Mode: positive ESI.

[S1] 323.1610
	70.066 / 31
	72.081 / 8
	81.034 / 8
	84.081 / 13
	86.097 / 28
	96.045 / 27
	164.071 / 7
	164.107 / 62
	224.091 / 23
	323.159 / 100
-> Low-mass fragments fit 164.107 C10H14NO+, 96.045 C5H6NO+, 86.097 C5H12N+, 84.081 C5H10N+, 81.034 C5H5O+, 72.081 C4H10N+, 70.066 C4H8N+. Possible markers: 86.097 (leucine or isoleucine immonium), 84.081 (lysine or pipecolate immonium), 70.066 (proline immonium). Ranked ion formulas (unconfirmed): C16H23N2O5+ 0.09. RT = 134 s

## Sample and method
Sample origin: Mus musculus
Instrument: Q Exactive
Study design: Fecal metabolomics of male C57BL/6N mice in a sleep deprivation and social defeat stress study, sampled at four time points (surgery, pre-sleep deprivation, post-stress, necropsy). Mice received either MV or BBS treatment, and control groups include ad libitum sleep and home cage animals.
Time: necropsy
Treatment: MV
Extract: methanol-water (1:1)
Method: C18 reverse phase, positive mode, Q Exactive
Material: stool
Sleep: sleep deprivation
Latitude and longitude as deposited: 42.06 N, 87.67 W
Strain: C57BL/6N
Study: ONR Primary - Stool
Accession: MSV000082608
